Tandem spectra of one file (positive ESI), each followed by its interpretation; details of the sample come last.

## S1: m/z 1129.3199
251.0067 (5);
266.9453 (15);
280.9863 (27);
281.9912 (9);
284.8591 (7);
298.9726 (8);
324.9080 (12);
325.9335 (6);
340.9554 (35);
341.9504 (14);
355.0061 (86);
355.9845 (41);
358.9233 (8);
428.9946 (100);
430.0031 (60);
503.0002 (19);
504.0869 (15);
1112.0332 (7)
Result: Likely siloxane background ion. A better scan would help confirm this. Estimated probability 0.90. RT = 25.4 min

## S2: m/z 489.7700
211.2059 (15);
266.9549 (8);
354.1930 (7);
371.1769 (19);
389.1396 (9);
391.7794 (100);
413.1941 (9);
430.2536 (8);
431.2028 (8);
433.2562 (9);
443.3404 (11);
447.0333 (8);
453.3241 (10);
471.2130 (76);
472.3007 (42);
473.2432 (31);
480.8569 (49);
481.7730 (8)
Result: Likely inorganic or metal-containing ion. A better scan would help confirm this. Estimated probability 0.78. RT = 3.3 min

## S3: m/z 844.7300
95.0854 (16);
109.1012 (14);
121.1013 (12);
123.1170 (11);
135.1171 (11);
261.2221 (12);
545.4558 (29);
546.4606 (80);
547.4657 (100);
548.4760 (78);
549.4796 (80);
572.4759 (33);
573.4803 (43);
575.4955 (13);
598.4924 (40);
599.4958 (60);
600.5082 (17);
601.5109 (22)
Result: Tentative composition C53H96NO6+. What was isolated is the M+2 isotope of that ion. RT = 26.2 min

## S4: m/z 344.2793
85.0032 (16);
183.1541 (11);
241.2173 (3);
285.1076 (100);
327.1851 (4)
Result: Tentative composition C19H38NO4+. Much of the strong signal is not assigned to this ion. RT = 4.5 min

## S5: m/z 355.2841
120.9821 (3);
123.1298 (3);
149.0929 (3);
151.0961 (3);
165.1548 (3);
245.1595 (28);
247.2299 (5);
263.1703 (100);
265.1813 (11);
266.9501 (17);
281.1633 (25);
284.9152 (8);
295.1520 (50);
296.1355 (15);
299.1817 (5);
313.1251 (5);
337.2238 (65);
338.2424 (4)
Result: Composition C21H39O4+; not identified further. A better scan would help confirm this. Much of the strong signal is not assigned to this ion. RT = 8.7 min

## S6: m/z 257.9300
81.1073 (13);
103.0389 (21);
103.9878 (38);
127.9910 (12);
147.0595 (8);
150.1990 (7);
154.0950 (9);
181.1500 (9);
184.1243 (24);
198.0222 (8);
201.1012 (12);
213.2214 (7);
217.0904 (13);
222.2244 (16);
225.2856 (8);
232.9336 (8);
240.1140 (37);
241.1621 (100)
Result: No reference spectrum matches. No formula scored well. RT = 9.6 min

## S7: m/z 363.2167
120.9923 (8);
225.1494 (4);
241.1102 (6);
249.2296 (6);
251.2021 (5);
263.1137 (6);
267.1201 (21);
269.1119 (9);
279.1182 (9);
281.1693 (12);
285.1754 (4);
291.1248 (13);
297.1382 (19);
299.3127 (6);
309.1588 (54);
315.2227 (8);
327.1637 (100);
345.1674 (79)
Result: Composition C21H31O5+; not identified further. A better scan would help confirm this. Much of the strong signal is not assigned to this ion. RT = 3.0 min

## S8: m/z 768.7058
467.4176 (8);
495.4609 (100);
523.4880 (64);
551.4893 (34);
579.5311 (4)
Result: Tentative composition C47H94NO6+. RT = 27.1 min

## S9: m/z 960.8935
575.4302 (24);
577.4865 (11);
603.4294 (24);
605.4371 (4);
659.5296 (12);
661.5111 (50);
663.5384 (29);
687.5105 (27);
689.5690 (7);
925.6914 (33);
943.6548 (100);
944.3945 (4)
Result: Tentative composition C61H118NO6+. Much of the strong signal is not assigned to this ion. RT = 30.2 min

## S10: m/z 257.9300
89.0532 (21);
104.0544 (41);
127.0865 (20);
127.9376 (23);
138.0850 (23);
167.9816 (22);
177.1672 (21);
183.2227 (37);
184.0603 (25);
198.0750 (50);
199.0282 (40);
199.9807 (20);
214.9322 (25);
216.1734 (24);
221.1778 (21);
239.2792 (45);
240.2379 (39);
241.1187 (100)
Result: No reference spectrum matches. No formula scored well. RT = 11.2 min

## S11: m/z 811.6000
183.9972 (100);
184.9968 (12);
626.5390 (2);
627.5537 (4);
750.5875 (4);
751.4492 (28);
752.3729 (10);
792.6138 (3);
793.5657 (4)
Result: Tentative composition C46H85NO8P+. What was isolated is the M+1 isotope of that ion. RT = 21.2 min

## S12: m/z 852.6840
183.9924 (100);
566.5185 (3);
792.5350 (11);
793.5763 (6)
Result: Tentative composition C50H95NO7P+. A better scan would help confirm this. Estimated probability 0.79. RT = 24.0 min

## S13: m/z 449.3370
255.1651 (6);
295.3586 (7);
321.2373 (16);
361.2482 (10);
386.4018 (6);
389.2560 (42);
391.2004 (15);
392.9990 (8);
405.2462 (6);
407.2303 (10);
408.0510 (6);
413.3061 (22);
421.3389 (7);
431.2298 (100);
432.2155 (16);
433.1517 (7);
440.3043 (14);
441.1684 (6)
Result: Tentative composition C26H45N2O4+. A better scan would help confirm this. Much of the strong signal is not assigned to this ion. RT = 25.6 min

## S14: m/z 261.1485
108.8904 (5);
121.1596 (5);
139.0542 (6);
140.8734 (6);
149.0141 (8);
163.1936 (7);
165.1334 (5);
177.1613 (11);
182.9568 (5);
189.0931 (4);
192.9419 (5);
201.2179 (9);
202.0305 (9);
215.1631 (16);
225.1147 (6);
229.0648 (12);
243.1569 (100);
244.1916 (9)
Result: Tentative composition C16H21O3+. A better scan would help confirm this. Much of the strong signal is not assigned to this ion. RT = 11.7 min

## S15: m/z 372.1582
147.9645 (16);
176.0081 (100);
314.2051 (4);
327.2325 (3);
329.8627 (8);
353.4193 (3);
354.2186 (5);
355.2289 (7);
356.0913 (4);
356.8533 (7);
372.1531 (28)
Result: Tentative composition C16H26N3O5S+. A better scan would help confirm this. RT = 3.7 min

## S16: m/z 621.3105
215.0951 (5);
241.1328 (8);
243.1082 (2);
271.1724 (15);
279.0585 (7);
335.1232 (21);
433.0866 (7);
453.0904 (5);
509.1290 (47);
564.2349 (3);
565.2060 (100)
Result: Composition C33H51O7P2+; not identified further. A better scan would help confirm this. Much of the strong signal is not assigned to this ion. RT = 13.7 min

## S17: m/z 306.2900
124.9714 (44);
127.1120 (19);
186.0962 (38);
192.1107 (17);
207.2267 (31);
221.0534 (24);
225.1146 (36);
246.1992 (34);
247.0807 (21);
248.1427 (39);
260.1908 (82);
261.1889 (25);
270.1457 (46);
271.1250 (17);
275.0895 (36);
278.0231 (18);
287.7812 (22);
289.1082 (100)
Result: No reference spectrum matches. No formula scored well. RT = 5.2 min

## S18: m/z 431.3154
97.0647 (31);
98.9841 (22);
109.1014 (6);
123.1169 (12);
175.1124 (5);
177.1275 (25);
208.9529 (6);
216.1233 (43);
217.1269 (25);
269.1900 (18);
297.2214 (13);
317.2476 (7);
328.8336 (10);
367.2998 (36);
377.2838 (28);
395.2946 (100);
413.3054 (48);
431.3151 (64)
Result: [M+H]+ of C27H42O4, probably CC(CCCC(C)C1CCC2C3C(O)CC4=CC(=O)CCC4(C)C3CCC12C)C(=O)O. Class: Steroids and steroid derivatives. Estimated probability 0.84. RT = 4.0 min.
Structure candidates for C27H42O4 [M+H]+, most likely first: 0.84 CC(CCCC(C)C1CCC2C3C(O)CC4=CC(=O)CCC4(C)C3CCC12C)C(=O)O | 0.03 CC(CCCC(C)C1C(O)CC2C3CC=C4CC(=O)CCC4(C)C3CCC21C)C(=O)O | 0.13 none of these

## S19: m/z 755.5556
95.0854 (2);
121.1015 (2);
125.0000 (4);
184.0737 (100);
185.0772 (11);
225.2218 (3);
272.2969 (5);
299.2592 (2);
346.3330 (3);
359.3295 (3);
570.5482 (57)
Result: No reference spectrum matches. Ranked ion formulas (unconfirmed): C45H75N2O7+ (87% of fragment height). RT = 15.7 min

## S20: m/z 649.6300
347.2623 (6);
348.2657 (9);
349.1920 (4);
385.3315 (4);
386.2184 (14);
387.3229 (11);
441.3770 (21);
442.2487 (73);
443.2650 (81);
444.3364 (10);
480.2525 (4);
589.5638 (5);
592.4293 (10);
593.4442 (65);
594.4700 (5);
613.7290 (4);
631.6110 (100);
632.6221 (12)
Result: Tentative composition C42H82NO3+. What was isolated is the M+1 isotope of that ion. RT = 24.7 min

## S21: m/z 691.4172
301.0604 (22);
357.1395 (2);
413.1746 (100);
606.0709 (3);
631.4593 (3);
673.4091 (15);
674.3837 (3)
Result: Tentative composition C40H60NaO8+. A better scan would help confirm this. Much of the strong signal is not assigned to this ion. RT = 33.3 min

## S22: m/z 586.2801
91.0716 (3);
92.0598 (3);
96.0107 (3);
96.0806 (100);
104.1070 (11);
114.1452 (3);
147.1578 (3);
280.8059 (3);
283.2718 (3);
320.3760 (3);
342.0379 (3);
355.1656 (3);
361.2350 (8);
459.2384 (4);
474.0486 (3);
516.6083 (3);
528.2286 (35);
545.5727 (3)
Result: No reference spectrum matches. No formula scored well. Low-mass fragments fit 104.1070 C5H14NO+, 96.0806 C6H10N+. RT = 7.4 min

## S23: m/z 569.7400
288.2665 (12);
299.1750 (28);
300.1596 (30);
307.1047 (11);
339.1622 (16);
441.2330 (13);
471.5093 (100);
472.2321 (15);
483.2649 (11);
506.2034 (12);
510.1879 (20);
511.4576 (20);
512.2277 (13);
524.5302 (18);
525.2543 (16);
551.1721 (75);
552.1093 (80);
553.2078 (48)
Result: Likely inorganic or metal-containing ion. A better scan would help confirm this. Estimated probability 0.78. RT = 2.3 min

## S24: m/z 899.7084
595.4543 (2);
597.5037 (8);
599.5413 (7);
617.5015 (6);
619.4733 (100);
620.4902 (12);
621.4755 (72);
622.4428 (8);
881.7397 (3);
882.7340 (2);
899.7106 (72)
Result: Tentative composition C57H96NaO6+. RT = 26.4 min

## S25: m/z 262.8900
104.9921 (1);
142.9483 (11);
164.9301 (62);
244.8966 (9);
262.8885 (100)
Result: Likely inorganic or metal-containing ion. Estimated probability 0.80. RT = 0.4 min

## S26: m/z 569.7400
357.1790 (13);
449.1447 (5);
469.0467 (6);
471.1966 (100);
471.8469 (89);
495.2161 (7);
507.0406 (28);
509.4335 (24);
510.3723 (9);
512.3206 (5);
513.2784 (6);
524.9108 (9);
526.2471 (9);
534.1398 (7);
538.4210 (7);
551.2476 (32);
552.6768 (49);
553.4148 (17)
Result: Likely inorganic or metal-containing ion. A better scan would help confirm this. Estimated probability 0.78. RT = 3.3 min

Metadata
Mass spectrometer: LTQ Velos ETD
Run type: pooled QC
Method: LC-MS/MS lipidomics, positive mode
Study: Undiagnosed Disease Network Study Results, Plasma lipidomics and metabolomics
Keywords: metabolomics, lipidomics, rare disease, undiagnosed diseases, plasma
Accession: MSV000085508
